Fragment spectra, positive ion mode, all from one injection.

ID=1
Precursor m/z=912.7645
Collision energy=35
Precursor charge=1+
> 95.0853 0.07 = C7H11+
> 109.1010 0.05 = C8H13+
> 121.1010 0.05 = C9H13+
> 151.1117 0.04 = C10H15O+
> 177.1272 0.05 = C12H17O+
> 203.1430 0.08 = C14H19O+
> 273.1849 0.29 = C18H25O2+
> 275.2007 0.09 = C18H27O2+
> 301.2163 0.43 = C20H29O2+
> 329.2114 0.06 = C21H29O3+
> 357.2432 0.10
> 577.5192 0.29 = C37H69O4+
> 603.5344 0.07 = C39H71O4+
> 605.5506 0.16 = C39H73O4+
> 611.4677 0.16 = C39H63O5+
> 613.4833 0.36 = C39H65O5+
> 639.4990 0.22 = C41H67O5+
> 877.7269 0.04 = C57H97O6+ loss of H2O + NH3
> 895.7390 1.00 = C57H99O7+ loss of NH3
Result: Tentative composition C57H102NO7+. It comes off at 11.9 min.

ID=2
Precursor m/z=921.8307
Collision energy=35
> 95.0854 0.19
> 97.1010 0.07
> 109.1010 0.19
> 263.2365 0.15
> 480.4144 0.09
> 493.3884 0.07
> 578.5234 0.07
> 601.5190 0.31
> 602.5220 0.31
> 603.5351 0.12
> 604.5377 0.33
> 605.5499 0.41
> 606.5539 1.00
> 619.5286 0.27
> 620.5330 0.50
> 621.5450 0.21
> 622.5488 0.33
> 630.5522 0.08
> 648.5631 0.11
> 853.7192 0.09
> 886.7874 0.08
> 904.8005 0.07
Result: Composition C57H110NO7+; not identified further. What was isolated is the M+1 isotope of that ion. It comes off at 11.9 min.

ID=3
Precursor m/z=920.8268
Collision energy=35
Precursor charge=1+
> 95.0852 0.12 = C7H11+
> 97.1009 0.05 = C7H13+
> 109.1009 0.09 = C8H13+
> 121.1009 0.07 = C9H13+
> 245.2260 0.04 = C18H29+
> 263.2367 0.08 = C18H31O+
> 339.2895 0.07 = C21H39O3+
> 341.3051 0.09 = C21H41O3+
> 477.3941 0.10 = C30H53O4+
> 479.4101 0.07 = C30H55O4+
> 493.3894 0.10 = C30H53O5+
> 495.4048 0.07 = C30H55O5+
> 601.5189 0.35
> 603.5345 0.29 = C39H71O4+
> 605.5503 1.00 = C39H73O4+
> 619.5294 0.43 = C39H71O5+
> 621.5449 0.29 = C39H73O5+
> 647.5609 0.04 = C41H75O5+
> 852.7124 0.11
Result: Tentative composition C57H110NO7+. It comes off at 11.9 min.

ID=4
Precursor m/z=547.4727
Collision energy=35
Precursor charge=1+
> 81.0696 0.11 = C6H9+
> 83.0853 0.07 = C6H11+
> 93.0698 0.04 = C7H9+
> 95.0853 0.11 = C7H11+
> 95.0883 0.03
> 97.1012 0.04 = C7H13+
> 107.0853 0.04 = C8H11+
> 109.1010 0.05 = C8H13+
> 121.1008 0.07 = C9H13+
> 135.1166 0.09 = C10H15+
> 136.8711 0.02
> 139.0587 0.02
> 219.2100 0.03 = C16H27+
> 237.2211 0.04 = C16H29O+
> 346.7526 0.02
> 547.4719 1.00 = precursor
Result: Tentative composition C35H63O4+. It comes off at 11.9 min.

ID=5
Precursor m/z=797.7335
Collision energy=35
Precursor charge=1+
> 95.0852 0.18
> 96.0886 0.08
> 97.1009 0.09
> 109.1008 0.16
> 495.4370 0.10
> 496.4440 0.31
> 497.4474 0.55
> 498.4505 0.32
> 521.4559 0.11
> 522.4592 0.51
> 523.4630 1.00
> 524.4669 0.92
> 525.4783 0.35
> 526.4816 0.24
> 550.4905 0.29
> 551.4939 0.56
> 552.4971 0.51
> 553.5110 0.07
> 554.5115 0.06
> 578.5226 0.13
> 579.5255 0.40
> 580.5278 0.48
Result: Tentative composition C48H97N2O6+. This ion alone may not settle the call. It comes off at 12.0 min.

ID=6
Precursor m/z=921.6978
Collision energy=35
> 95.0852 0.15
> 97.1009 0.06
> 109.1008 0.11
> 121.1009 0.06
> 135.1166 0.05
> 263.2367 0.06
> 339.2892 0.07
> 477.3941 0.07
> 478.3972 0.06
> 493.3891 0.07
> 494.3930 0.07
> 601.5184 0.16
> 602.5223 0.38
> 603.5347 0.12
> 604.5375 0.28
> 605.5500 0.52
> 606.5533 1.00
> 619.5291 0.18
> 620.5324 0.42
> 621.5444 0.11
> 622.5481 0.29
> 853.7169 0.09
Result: Low-mass fragments fit 135.1166 C10H15+, 121.1009 C9H13+, 109.1008 C8H13+, 97.1009 C7H13+, 95.0852 C7H11+. No confident formula. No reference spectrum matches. It comes off at 12.0 min.

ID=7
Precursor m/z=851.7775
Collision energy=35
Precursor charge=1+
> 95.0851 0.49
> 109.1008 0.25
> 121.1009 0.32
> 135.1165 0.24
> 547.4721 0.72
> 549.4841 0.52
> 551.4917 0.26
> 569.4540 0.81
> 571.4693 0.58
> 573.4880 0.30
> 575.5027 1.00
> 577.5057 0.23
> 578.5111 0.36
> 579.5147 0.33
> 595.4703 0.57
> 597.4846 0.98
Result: Tentative composition C52H103N2O6+. This ion alone may not settle the call. The spectrum may be mixed. It comes off at 12.0 min.

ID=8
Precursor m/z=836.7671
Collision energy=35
> 89.0595 1.00
> 101.9093 0.09
> 117.0906 0.12 = C6H13O2+
> 133.0857 0.71
> 134.0893 0.18
> 144.9348 0.12
> 161.1176 0.16 = C8H17O3+
> 177.1120 0.34
> 236.8214 0.17
> 244.9331 0.18
> 449.5218 0.16
> 471.4230 0.23
> 575.5366 0.17 = C38H71O3+
Result: Tentative composition C52H102NO6+. It comes off at 12.0 min.

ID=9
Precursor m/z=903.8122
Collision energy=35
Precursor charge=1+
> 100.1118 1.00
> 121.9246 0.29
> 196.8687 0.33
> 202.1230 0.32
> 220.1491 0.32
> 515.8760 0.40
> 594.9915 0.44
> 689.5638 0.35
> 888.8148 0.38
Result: Tentative composition C56H107N2O6+. This ion alone may not settle the call. It comes off at 12.0 min.

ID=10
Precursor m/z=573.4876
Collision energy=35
> 79.0540 0.06 = C6H7+
> 81.0697 0.21 = C6H9+
> 89.0596 0.09
> 93.0699 0.06 = C7H9+
> 95.0852 0.11 = C7H11+
> 97.1011 0.05 = C7H13+
> 105.0698 0.05 = C8H9+
> 107.0855 0.04 = C8H11+
> 109.1009 0.08 = C8H13+
> 128.0950 0.04
> 237.2214 0.04 = C16H29O+
> 244.8231 0.05
> 338.8877 0.06
> 349.8409 0.05
> 573.4872 1.00 = precursor
Result: Tentative composition C37H65O4+. Confidence 0.70. It comes off at 12.0 min.

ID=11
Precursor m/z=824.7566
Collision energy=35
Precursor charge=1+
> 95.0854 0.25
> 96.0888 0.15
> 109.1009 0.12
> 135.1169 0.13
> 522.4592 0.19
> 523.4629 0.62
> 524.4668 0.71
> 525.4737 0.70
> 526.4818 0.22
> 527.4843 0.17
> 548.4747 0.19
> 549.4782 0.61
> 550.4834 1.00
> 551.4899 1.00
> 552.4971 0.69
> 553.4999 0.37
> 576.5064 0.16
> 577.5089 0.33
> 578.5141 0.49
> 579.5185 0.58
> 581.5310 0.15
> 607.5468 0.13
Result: Low-mass fragments fit 135.1169 C10H15+, 109.1009 C8H13+, 95.0854 C7H11+. No confident formula. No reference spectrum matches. It comes off at 12.0 min.

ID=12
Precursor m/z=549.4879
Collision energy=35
> 73.0283 0.20 = C3H5O2+
> 73.0647 0.07 = C4H9O+
> 79.0261 0.07
> 81.0699 0.07 = C6H9+
> 83.0853 0.16 = C6H11+
> 85.1010 0.14 = C6H13+
> 87.0439 0.11 = C4H7O2+
> 89.0595 1.00
> 95.0854 0.16 = C7H11+
> 97.1011 0.12 = C7H13+
> 107.0490 0.09 = C7H7O+
> 109.9310 0.06
> 117.0909 0.09 = C6H13O2+
> 133.0857 0.60
> 147.0697 0.06
> 151.9712 0.07
> 177.1119 0.27
> 221.1379 0.07
> 243.9746 0.06
> 250.8192 0.07
> 406.2509 0.08
> 549.4872 1.00 = precursor
Result: Tentative composition C35H65O4+. This spectrum alone may not be enough to confirm it. Confidence 0.74. The spectrum may be mixed. It comes off at 12.0 min.

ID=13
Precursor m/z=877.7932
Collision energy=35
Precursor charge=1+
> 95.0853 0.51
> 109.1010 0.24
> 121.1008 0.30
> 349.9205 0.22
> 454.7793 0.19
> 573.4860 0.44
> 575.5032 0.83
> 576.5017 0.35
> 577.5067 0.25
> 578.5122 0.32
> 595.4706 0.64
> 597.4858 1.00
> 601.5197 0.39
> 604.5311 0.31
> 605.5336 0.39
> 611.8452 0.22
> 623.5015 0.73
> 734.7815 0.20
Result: Composition C54H105N2O6+; not identified further. This ion alone may not settle the call. The spectrum may be mixed. It comes off at 12.0 min.

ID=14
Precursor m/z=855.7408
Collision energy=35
> 94.0714 0.02
> 95.0853 0.08 = C7H11+
> 96.0898 0.02
> 97.1012 0.03 = C7H13+
> 109.1011 0.04 = C8H13+
> 110.1112 0.03
> 121.1011 0.03 = C9H13+
> 135.1168 0.04 = C10H15+
> 149.1317 0.07 = C11H17+
> 155.1707 0.04
> 209.9924 0.05
> 219.2574 0.05
> 322.9102 0.04
> 324.8584 0.06
> 358.6944 0.05
> 370.0955 0.05
> 573.4848 0.08 = C37H65O4+
> 599.5021 0.26 = C39H67O4+
> 601.5199 0.07 = C39H69O4+
> 837.7322 0.09 = C55H97O5+ loss of H2O
> 855.7375 1.00 = precursor
Result: C55H99O6+; most likely C55H98O6 as [M+H]+. No structure assigned. Class: Glycerolipids. Confidence 0.78. It comes off at 12.0 min.

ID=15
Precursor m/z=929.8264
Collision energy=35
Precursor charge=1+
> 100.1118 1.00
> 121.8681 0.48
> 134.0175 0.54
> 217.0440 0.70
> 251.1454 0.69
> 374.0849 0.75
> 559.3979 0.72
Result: Tentative composition C58H109N2O6+. This ion alone may not settle the call. It comes off at 12.0 min.

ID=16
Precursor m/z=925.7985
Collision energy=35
> 95.0853 0.21 = C7H11+
> 97.0758 0.06 = C5H9N2+
> 105.0695 0.06 = C8H9+
> 107.0854 0.05 = C8H11+
> 109.1009 0.15 = C8H13+
> 121.1009 0.13 = C9H13+
> 123.1168 0.06 = C9H15+
> 133.1010 0.08 = C10H13+
> 135.1166 0.08 = C10H15+
> 263.2353 0.05 = C18H31O+
> 289.2526 0.06 = C20H33O+
> 409.3065 0.06 = C23H41N2O4+
> 599.5024 0.31 = C39H67O4+
> 600.5069 0.65
> 601.5179 0.15 = C39H69O4+
> 602.5222 0.27
> 625.5178 0.16 = C41H69O4+
> 626.5216 0.30
> 627.5340 0.58 = C41H71O4+
> 628.5375 1.00
> 890.7681 0.06
> 908.7752 0.15
Result: Tentative composition C58H105N2O6+. This ion alone may not settle the call. Confidence 0.54. It comes off at 12.1 min.

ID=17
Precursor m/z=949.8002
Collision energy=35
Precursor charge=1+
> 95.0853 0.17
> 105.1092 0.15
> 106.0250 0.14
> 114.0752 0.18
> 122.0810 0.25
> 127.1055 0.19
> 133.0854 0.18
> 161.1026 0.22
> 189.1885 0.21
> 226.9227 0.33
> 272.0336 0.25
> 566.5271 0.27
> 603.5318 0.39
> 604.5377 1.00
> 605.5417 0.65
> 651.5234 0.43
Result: Composition C61H106NO6+; not identified further. What was isolated is the M+1 isotope of that ion. It comes off at 12.1 min.

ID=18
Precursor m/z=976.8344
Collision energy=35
> 109.1009 0.21 = C8H13+
> 122.0808 0.36
> 132.0827 0.18
> 133.9387 0.15
> 190.8276 0.18
> 388.4283 0.25
> 577.5187 1.00 = C37H69O4+
> 601.5180 0.41 = C39H69O4+
> 615.4988 0.30 = C39H67O5+
> 618.4888 0.25 = C41H64NO3+
> 932.3807 0.25
Result: Tentative composition C63H110NO6+. Confidence 0.72. It comes off at 12.1 min.

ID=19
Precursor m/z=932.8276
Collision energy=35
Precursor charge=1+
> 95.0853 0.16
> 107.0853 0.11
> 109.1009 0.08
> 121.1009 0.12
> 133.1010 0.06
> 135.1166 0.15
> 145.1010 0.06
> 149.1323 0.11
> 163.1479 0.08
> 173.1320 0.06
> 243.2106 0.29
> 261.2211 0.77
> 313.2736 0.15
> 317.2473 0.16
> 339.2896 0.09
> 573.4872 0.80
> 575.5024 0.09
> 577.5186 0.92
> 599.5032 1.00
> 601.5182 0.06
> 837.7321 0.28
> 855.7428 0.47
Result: Low-mass fragments fit 173.1320 C13H17+, 163.1479 C12H19+, 149.1323 C11H17+, 145.1010 C11H13+, 135.1166 C10H15+, 133.1010 C10H13+, 121.1009 C9H13+, 109.1009 C8H13+, 107.0853 C8H11+, 95.0853 C7H11+. No confident formula. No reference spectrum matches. It comes off at 12.1 min.

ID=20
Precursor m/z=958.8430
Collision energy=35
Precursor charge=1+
> 97.1009 0.04 = C7H13+
> 107.0852 0.06 = C8H11+
> 109.1008 0.06 = C8H13+
> 121.1009 0.07 = C9H13+
> 131.0853 0.04 = C10H11+
> 135.1165 0.10 = C10H15+
> 149.1321 0.05 = C11H17+
> 163.1478 0.07 = C12H19+
> 243.2104 0.14 = C18H27+
> 261.2211 0.42 = C18H29O+
> 317.2475 0.07 = C21H33O2+
> 339.2898 0.14 = C21H39O3+
> 525.4662 0.09
> 599.5035 1.00 = C39H67O4+
> 601.5189 0.09 = C39H69O4+
> 603.5347 0.52 = C39H71O4+
> 863.7479 0.16 = C57H99O5+ loss of C3H13NO2
> 881.7590 0.61 = C57H101O6+ loss of C3H11NO
Result: Tentative composition C60H112NO7+. This ion alone may not settle the call. Confidence 0.58. It comes off at 12.1 min.

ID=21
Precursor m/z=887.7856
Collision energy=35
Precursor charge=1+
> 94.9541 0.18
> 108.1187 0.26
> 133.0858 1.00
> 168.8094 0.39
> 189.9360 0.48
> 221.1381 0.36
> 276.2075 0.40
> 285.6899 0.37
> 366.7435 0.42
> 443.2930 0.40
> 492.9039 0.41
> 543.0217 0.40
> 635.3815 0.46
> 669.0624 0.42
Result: Tentative composition C56H104NO6+. What was isolated is the M+1 isotope of that ion. The spectrum may be mixed. It comes off at 12.1 min.

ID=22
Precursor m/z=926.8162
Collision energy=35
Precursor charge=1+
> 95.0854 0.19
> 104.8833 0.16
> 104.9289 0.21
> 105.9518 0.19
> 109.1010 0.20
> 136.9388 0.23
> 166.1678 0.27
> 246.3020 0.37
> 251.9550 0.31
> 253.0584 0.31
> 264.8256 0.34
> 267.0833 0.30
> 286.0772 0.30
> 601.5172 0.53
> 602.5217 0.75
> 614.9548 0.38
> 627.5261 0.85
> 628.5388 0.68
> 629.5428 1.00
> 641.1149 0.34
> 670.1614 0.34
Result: Composition C59H108NO6+; not identified further. It comes off at 12.1 min.

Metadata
Species: Homo sapiens
Acquired on: Obitrap ID-X Tribrid
Method: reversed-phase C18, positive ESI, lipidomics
Decomposition stage: Fresh
Clinical group: deceased body donor
Material: tibial bone
Time: 2-10 days (fresh, pre-placement)
Project: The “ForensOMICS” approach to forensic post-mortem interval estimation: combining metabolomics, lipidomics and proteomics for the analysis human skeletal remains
